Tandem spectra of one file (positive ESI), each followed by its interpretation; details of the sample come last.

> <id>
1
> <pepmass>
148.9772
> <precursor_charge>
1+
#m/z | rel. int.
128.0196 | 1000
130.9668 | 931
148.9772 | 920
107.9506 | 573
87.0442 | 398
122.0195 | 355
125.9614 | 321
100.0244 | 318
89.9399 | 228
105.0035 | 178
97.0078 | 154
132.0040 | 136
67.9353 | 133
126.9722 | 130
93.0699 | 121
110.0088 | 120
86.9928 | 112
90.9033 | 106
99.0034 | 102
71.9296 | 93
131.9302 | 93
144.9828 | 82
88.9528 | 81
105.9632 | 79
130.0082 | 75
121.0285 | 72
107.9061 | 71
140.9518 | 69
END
Likely inorganic or metal-containing ion. RT 0.1 min.

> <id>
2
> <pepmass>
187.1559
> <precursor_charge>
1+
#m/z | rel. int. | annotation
86.0966 | 1000 | C5H12N+
187.1558 | 420 | C8H19N4O+ (precursor)
128.1073 | 369 | C7H14NO+ (loss of CH5N3)
170.1291 | 234 | C8H16N3O+ (loss of NH3)
170.0814 | 207 | 
72.0811 | 166 | C4H10N+
127.1233 | 156 | C7H15N2+ (loss of CH4N2O)
84.0446 | 154 | C4H6NO+
142.1230 | 150 | 
84.0810 | 148 | C5H10N+
130.0865 | 111 | 
128.0709 | 93 | 
70.0655 | 78 | C4H8N+
147.1130 | 76 | 
163.9405 | 71 | 
55.9350 | 68 | 
142.0868 | 66 | 
69.0702 | 65 | C5H9+
129.1025 | 59 | C6H13N2O+ (loss of C2H6N2)
100.0758 | 56 | C5H10NO+ (loss of C3H9N3)
115.0869 | 56 | C5H11N2O+ (loss of C3H8N2)
130.0502 | 55 | 
86.0602 | 54 | C4H8NO+
70.0291 | 52 | C3H4NO+
124.0761 | 50 | 
126.0552 | 48 | 
123.9457 | 47 | 
111.0442 | 47 | 
END
Tentatively C3:0 Agmatine, CCC(=O)NCCCCNC(=N)N or a related isomer (C8H18N4O, [M+H]+). RT 0.4 min.
Candidates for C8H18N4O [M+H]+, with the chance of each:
C3:0 Agmatine, CCC(=O)NCCCCNC(=N)N, p=33%
something else, p=67%

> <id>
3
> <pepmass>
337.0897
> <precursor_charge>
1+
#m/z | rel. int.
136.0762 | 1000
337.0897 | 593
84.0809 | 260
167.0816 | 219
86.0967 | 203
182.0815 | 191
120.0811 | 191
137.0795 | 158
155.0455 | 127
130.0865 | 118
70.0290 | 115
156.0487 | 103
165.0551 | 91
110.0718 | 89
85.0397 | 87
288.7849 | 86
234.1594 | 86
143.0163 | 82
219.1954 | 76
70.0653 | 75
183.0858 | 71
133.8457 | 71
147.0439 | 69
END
Low-mass fragments fit 167.0816 C8H11N2O2+, 155.0455 C6H7N2O3+, 136.0762 C8H10NO+, 130.0865 C6H12NO2+, 120.0811 C8H10N+, 86.0967 C5H12N+, 85.0397 C3H5N2O+, 84.0809 C5H10N+, 70.0653 C4H8N+, 70.0290 C3H4NO+. Commonly read as 136.0762 (tyrosine immonium), 120.0811 (phenylalanine immonium), 86.0967 (leucine or isoleucine immonium), though other structures fit. RT 0.8 min.

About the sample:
Source: Mus musculus
Instrument: Q Exactive
Study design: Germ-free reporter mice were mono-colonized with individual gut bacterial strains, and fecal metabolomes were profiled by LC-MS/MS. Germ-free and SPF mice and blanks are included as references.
Run details: material: feces; treatment: mono-colonized with Parabacteroides merdae
Project: Mono-Colonized GF Reporter Mice
